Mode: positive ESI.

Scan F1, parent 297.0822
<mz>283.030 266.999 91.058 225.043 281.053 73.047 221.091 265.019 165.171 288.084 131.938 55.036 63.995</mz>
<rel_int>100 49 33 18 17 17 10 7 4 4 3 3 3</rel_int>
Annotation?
Reads as iron adduct ion (FeC10H25O4S+). Confidence 0.68. tR 1.6 min.

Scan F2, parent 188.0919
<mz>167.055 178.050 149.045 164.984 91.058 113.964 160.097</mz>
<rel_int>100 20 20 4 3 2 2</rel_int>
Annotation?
Reads as siloxane background ion. Confidence 0.95. tR 1.6 min.

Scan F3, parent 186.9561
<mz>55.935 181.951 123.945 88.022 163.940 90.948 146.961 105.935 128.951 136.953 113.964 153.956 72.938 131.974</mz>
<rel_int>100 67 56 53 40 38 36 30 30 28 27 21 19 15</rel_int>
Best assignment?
Reads as inorganic or metal-containing ion. Confidence 0.80. tR 1.7 min.

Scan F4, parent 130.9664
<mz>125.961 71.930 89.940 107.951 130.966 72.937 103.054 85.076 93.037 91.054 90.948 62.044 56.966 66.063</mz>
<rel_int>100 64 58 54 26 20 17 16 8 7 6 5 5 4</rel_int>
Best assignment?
Reads as inorganic or metal-containing ion. Confidence 0.80. tR 1.7 min.

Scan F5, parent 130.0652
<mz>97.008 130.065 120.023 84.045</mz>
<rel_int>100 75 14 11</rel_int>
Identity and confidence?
The ion is C9H8N+. This scan alone may not settle the call. Much of the strong signal is not assigned to this ion. tR 1.8 min.

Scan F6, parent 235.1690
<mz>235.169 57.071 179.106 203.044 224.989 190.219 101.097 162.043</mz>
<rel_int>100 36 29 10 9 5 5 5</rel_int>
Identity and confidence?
Tentatively 3,5-Ditert-butyl-4-hydroxybenzaldehyde, CC(C)(C)c1cc(C=O)cc(C(C)(C)C)c1O (C15H22O2, [M+H]+). Confidence 0.53. tR 1.8 min.
Structure candidates for C15H22O2 [M+H]+, most likely first: 3,5-Ditert-butyl-4-hydroxybenzaldehyde, CC(C)(C)c1cc(C=O)cc(C(C)(C)C)c1O: 53%; 3,5-Di-tert-butylsalicylaldehyde, CC(C)(C)c1cc(C=O)c(O)c(C(C)(C)C)c1: 6%; something else: 41%
Peak formulas, by exact mass: 235.169 = C15H23O2+ precursor; 179.106 = C11H15O2+; 101.097 = C6H13O+; 57.071 = C4H9+

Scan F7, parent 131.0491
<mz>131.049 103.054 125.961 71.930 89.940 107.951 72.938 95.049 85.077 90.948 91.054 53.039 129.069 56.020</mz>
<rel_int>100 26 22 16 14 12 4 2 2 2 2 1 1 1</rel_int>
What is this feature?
Tentatively Cinnamic acid, O=C(O)C=Cc1ccccc1 (C9H8O2, [M+H-H2O]+). tR 1.9 min.

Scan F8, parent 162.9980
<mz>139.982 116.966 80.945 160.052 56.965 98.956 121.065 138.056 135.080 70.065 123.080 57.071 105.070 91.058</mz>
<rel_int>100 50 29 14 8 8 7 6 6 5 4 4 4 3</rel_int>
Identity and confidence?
Reads as inorganic or metal-containing ion. Confidence 0.80. tR 1.9 min.

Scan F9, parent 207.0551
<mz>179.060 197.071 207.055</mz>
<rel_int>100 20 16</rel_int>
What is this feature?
Likely phenazine-1-carboxylic acid, O=C(O)c1cccc2nc3ccccc3nc12 (C13H8N2O2, [M+H-H2O]+). This scan alone may not settle the call. Confidence 0.82. tR 1.9 min.
Structure candidates for C13H8N2O2 [M+H-H2O]+, most likely first: phenazine-1-carboxylic acid, O=C(O)c1cccc2nc3ccccc3nc12: 82%; something else: 18%
Peak formulas, by exact mass: 207.055 = C13H7N2O+ precursor; 179.060 = C12H7N2+

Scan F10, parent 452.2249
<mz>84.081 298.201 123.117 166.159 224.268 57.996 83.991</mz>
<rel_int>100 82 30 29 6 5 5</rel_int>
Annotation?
[M+Na]+ of C21H35NO8; a weak lead is COC(=O)CCC(=O)OCCN1C(C)(C)CC(OC(=O)CCC(=O)OC)CC1(C)C or something close to it. Confidence 0.50. tR 1.9 min.
Structure candidates for C21H35NO8 [M+Na]+, most likely first: COC(=O)CCC(=O)OCCN1C(C)(C)CC(OC(=O)CCC(=O)OC)CC1(C)C: 37%; something else: 63%
Peak formulas, by exact mass: 166.159 = C11H20N+; 123.117 = C9H15+; 84.081 = C5H10N+

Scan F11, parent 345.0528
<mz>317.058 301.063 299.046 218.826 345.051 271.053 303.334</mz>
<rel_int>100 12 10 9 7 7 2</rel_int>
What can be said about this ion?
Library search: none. Formula: undetermined. Precursor loses CO to 317.058, CO2 to 301.063. tR 1.9 min.

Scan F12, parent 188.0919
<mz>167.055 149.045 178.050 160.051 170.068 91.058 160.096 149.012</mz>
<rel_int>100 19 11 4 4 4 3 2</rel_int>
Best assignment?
Reads as siloxane background ion. Confidence 0.95. tR 2.0 min.

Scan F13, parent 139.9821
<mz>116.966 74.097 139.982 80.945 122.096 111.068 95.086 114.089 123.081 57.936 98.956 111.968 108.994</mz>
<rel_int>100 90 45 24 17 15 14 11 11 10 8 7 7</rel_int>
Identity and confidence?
Reads as inorganic or metal-containing ion. Confidence 0.80. tR 2.0 min.

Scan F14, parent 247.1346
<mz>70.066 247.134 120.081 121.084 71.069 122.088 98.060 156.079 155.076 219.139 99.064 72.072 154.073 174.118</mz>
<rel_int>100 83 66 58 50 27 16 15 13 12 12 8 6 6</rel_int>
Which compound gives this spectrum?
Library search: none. Formula: undetermined. Precursor loses CO to 219.139. tR 2.0 min.

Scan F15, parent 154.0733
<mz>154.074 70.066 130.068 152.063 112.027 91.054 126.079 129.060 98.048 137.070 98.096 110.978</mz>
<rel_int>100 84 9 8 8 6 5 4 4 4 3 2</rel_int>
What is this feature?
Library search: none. Formula: undetermined. tR 2.0 min.

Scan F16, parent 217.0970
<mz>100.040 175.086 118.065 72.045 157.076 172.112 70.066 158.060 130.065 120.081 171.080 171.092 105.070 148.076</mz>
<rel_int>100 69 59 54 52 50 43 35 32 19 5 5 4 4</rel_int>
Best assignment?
Tentatively N-Acetyl-beta-oxotryptamine, CC(=O)NCC(=O)c1c[nH]c2ccccc12 (C12H12N2O2, [M+H]+). Confidence 0.69. tR 2.0 min.
Structure candidates for C12H12N2O2 [M+H]+, most likely first: N-Acetyl-beta-oxotryptamine, CC(=O)NCC(=O)c1c[nH]c2ccccc12: 69%; N-[(1S)-1-(1H-indol-3-yl)-2-oxoethyl]acetamide, CC(=O)NC(C=O)c1c[nH]c2ccccc12: 4%; something else: 27%
Peak formulas, by exact mass: 175.086 = C10H11N2O+; 171.092 = C11H11N2+; 158.060 = C10H8NO+; 157.076 = C10H9N2+; 130.065 = C9H8N+; 120.081 = C8H10N+; 118.065 = C8H8N+; 105.070 = C8H9+; 100.040 = C4H6NO2+; 72.045 = C3H6NO+; 70.066 = C4H8N+

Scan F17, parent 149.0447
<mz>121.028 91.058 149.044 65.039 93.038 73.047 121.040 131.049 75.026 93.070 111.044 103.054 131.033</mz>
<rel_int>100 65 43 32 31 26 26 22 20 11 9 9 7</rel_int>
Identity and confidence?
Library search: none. Formula: undetermined. Fragments with one fitting formula: 111.044 C6H7O2+. tR 2.1 min.

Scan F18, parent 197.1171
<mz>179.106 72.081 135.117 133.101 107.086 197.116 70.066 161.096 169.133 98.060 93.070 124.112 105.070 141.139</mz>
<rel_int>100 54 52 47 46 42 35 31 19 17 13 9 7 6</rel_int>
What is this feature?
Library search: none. Formula: undetermined. Precursor loses H2O to 179.106, 2 H2O to 161.096, CH2O2 + H2O to 133.101. Fragments with one fitting formula: 135.117 C10H15+, 133.101 C10H13+, 124.112 C8H14N+, 107.086 C8H11+, 105.070 C8H9+, 93.070 C7H9+, 72.081 C4H10N+. tR 2.1 min.

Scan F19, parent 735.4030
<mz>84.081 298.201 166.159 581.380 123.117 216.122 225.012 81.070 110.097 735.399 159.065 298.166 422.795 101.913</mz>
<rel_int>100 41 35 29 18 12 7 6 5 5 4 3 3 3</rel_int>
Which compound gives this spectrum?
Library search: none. Formula: undetermined. Fragments with one fitting formula: 166.159 C11H20N+, 123.117 C9H15+, 110.097 C7H12N+, 84.081 C5H10N+, 81.070 C6H9+. Possible markers: 84.081 (lysine or pipecolate immonium). tR 2.1 min.

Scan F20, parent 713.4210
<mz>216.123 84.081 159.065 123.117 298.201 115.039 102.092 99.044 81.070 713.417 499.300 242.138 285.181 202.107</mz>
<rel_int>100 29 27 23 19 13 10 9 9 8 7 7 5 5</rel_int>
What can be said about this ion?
Best ion formula, uncertain: C36H61N2O12+. Confidence 0.67. tR 2.1 min.
Peak formulas, by exact mass: 713.417 = C36H61N2O12+ precursor; 298.201 = C16H28NO4+; 285.181 = C14H25N2O4+; 216.123 = C10H18NO4+; 202.107 = C9H16NO4+; 159.065 = C7H11O4+; 123.117 = C9H15+; 115.039 = C5H7O3+; 102.092 = C5H12NO+; 99.044 = C5H7O2+; 84.081 = C5H10N+; 81.070 = C6H9+

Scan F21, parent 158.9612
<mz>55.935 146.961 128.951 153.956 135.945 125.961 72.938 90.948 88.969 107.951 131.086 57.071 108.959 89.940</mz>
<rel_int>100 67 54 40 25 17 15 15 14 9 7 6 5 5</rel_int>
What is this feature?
Reads as inorganic or metal-containing ion. Confidence 0.80. tR 2.2 min.

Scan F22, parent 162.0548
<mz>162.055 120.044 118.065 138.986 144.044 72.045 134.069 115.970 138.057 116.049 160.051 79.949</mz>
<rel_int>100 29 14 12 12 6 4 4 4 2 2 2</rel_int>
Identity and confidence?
Likely formula C9H7NO2 ([M+H]+, ion C9H8NO2+). Confidence 0.80. tR 2.2 min.
Peak formulas, by exact mass: 144.044 = C9H6NO+; 120.044 = C7H6NO+; 118.065 = C8H8N+; 116.049 = C8H6N+

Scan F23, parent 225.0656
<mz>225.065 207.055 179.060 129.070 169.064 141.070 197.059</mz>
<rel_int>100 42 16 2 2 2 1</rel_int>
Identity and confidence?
Likely phenazine-1-carboxylic acid, O=C(O)c1cccc2nc3ccccc3nc12 (C13H8N2O2, [M+H]+). Likely class: Diazanaphthalenes. Confidence 0.90. tR 2.2 min.
Structure candidates for C13H8N2O2 [M+H]+, most likely first: phenazine-1-carboxylic acid, O=C(O)c1cccc2nc3ccccc3nc12: 90%; something else: 10%
Peak formulas, by exact mass: 225.065 = C13H9N2O2+ precursor; 207.055 = C13H7N2O+; 179.060 = C12H7N2+; 169.064 = C12H9O+; 141.070 = C11H9+; 129.070 = C10H9+

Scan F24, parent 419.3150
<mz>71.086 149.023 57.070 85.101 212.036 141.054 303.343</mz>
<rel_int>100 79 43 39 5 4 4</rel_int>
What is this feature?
Likely formula C26H42O4 ([M+H]+, ion C26H43O4+). Likely class: Benzene and substituted derivatives. Confidence 0.98. tR 2.2 min.
Structure candidates for C26H42O4 [M+H]+, most likely first: Diisononyl phthalate, CC(C)CCCCCCOC(=O)c1ccccc1C(=O)OCCCCCCC(C)C: 30%; Bis(3,5,5-trimethylhexyl) phthalate, CC(CCOC(=O)c1ccccc1C(=O)OCCC(C)CC(C)(C)C)CC(C)(C)C: 5%; bis(2,4-dimethylheptyl) benzene-1,2-dicarboxylate, CCCC(C)CC(C)COC(=O)c1ccccc1C(=O)OCC(C)CC(C)CCC: 3%; something else: 62%
Peak formulas, by exact mass: 149.023 = C8H5O3+; 85.101 = C6H13+; 71.086 = C5H11+; 57.070 = C4H9+

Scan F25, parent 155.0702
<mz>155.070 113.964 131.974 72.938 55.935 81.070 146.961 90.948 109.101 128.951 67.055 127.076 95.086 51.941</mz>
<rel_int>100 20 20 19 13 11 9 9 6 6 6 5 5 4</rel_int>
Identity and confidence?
The ion is C8H11O3+. This scan alone may not settle the call. tR 2.3 min.

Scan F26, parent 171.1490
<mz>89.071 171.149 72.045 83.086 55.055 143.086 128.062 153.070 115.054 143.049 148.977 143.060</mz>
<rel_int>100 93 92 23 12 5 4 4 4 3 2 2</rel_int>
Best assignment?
Likely formula C9H18N2O ([M+H]+, ion C9H19N2O+). Confidence 0.90. tR 2.4 min.
Structure candidates for C9H18N2O [M+H]+, most likely first: 3-Cyclohexyl-1,1-dimethylurea, CN(C)C(=O)NC1CCCCC1: 28%; something else: 72%
Peak formulas, by exact mass: 171.149 = C9H19N2O+ precursor; 89.071 = C3H9N2O+; 83.086 = C6H11+; 72.045 = C3H6NO+; 55.055 = C4H7+

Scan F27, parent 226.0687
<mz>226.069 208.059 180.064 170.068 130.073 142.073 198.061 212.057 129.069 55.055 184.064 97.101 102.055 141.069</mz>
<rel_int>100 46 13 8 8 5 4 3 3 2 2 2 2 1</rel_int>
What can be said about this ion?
The ion is C13H9N2O2+. The selected precursor is its M+1 isotope peak. tR 2.4 min.

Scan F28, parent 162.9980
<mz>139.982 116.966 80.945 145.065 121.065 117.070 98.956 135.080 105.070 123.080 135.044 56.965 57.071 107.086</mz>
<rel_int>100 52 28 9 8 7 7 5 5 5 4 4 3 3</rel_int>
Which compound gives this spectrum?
Reads as inorganic or metal-containing ion. Confidence 0.80. tR 2.5 min.

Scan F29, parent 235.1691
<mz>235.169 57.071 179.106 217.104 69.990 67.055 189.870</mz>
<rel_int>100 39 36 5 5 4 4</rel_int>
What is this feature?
Tentatively 3,5-Ditert-butyl-4-hydroxybenzaldehyde, CC(C)(C)c1cc(C=O)cc(C(C)(C)C)c1O (C15H22O2, [M+H]+). Confidence 0.52. tR 2.5 min.
Structure candidates for C15H22O2 [M+H]+, most likely first: 3,5-Ditert-butyl-4-hydroxybenzaldehyde, CC(C)(C)c1cc(C=O)cc(C(C)(C)C)c1O: 52%; 3,5-Di-tert-butylsalicylaldehyde, CC(C)(C)c1cc(C=O)c(O)c(C(C)(C)C)c1: 5%; something else: 43%
Peak formulas, by exact mass: 235.169 = C15H23O2+ precursor; 179.106 = C11H15O2+; 67.055 = C5H7+; 57.071 = C4H9+

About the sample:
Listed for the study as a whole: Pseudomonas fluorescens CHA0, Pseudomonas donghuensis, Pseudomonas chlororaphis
Instrument: Q Exactive HF
Preparation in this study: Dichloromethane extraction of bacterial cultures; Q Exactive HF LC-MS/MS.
Extract: dichloromethane
Title: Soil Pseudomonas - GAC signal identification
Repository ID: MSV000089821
